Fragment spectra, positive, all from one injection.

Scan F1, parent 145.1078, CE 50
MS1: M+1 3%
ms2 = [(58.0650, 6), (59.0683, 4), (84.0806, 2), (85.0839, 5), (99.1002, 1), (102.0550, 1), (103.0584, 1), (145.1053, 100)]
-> Small ions: 84.0806 C5H10N+, 58.0650 C3H8N+. No confident formula. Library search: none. tR 5.7 min.

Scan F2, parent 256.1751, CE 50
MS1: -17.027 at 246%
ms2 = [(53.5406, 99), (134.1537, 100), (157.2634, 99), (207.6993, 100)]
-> Best ion formula, uncertain: C10H26NO6+. This ion alone may not settle the call. Much of the strong signal is not assigned to this ion. tR 5.7 min.

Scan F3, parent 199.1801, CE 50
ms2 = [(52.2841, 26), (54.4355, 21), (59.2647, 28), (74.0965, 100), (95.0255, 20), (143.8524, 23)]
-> Likely formula C11H22N2O ([M+H]+, ion C11H23N2O+). tR 5.7 min.

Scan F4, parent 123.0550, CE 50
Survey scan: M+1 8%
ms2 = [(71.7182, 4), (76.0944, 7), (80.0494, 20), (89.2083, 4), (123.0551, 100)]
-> Likely formula C6H6N2O ([M+H]+, ion C6H7N2O+). This scan alone may not settle the call. Confidence 0.89. tR 5.6 min.
Candidates for C6H6N2O [M+H]+, with the chance of each: 0.39 Nicotinamide, NC(=O)c1cccnc1; 0.09 Isonicotinamide, NC(=O)c1ccncc1; 0.06 4H-pyrrolo[1,2-e][1,2,5]oxadiazine, C1=NOc2cccn2C1; 0.46 none of these
Fragment ions: 80.0494 = C5H6N+ loss of HNCO; 123.0551 = C6H7N2O+ precursor

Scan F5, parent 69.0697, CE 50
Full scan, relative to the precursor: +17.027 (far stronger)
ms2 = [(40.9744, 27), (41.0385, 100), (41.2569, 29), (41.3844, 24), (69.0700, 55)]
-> Best ion formula, uncertain: C5H9+. Possibly formed in the source. Confidence 0.80. tR 5.7 min.
Fragment ions: 41.0385 = C3H5+ loss of C2H4; 69.0700 = C5H9+ precursor

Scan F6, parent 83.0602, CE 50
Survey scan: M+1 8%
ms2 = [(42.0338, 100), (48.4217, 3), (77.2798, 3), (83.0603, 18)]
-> Composition C4H7N2+; not identified further. This scan alone may not settle the call. Confidence 0.98. tR 5.7 min.
Fragment ions: 42.0338 = C2H4N+ loss of C2H3N; 83.0603 = C4H7N2+ precursor

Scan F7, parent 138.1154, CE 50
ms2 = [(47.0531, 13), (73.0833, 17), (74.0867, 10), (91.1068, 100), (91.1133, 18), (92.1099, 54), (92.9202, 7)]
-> Mass differences fit CH2O2 to 92.1099, C3H9NO2 to 47.0531. No confident formula. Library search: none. tR 5.6 min.

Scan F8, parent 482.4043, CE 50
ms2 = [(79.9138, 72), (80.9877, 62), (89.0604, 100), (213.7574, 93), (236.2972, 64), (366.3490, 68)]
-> Best ion formula, uncertain: C25H56NO7+. This scan alone may not settle the call. Much of the strong signal is not assigned to this ion. tR 5.7 min.

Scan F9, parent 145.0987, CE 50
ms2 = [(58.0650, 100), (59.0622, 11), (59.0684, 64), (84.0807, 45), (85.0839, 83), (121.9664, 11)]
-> Small ions: 84.0807 C5H10N+, 58.0650 C3H8N+. No confident formula. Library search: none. The spectrum may be mixed. tR 5.6 min.

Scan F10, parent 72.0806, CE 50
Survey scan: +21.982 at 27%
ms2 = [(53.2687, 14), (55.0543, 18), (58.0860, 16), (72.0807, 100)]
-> Composition C4H10N+; not identified further. This scan alone may not settle the call. tR 5.7 min.

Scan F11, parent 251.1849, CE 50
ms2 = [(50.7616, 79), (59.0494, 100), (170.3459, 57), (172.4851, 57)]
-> Best ion formula, uncertain: C12H27O5+. This scan alone may not settle the call. Much of the strong signal is not assigned to this ion. tR 5.6 min.

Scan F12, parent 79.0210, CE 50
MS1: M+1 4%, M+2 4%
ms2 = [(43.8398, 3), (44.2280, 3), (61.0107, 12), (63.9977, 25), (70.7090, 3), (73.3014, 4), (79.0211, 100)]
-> C2H6OS, seen as [M+H]+; assigned to Dimethyl sulfoxide, C[S+](C)[O-]. Confidence 0.90. tR 5.7 min.
Candidates for C2H6OS [M+H]+, with the chance of each: 0.90 Dimethyl sulfoxide, C[S+](C)[O-]; 0.10 none of these
Fragment ions: 61.0107 = C2H5S+ loss of H2O; 79.0211 = C2H7OS+ precursor

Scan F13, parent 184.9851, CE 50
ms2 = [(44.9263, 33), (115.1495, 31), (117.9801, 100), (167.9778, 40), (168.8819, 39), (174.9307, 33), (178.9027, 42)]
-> Reads as inorganic or metal-containing ion. Confidence 0.65. tR 5.6 min.

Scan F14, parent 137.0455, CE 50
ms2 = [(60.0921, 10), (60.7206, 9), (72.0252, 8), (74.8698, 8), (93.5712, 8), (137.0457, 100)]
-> Composition C5H5N4O+; not identified further. This scan alone may not settle the call. tR 5.7 min.

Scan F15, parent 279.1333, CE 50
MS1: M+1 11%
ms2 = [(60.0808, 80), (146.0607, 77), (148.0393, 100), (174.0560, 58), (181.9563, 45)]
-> Best ion formula, uncertain: C14H19N2O4+. This scan alone may not settle the call. Confidence 0.81. tR 5.6 min.
Fragment ions: 60.0808 = C3H10N+; 146.0607 = C9H8NO+ loss of C5H11NO3; 148.0393 = C8H6NO2+ loss of C6H13NO2

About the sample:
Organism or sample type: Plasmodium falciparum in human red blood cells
MS platform: Thermo Orbitrap Exploris 240
Sample metadata: health: infected; material: red blood cells; treatment: vehicle (DMSO); time: 12 h; strain: PfD7-GFP; chromatography: HILIC; Atlantis Premier BEH Z-HILIC (100 x 2.1mm, 1.7um)
Dataset: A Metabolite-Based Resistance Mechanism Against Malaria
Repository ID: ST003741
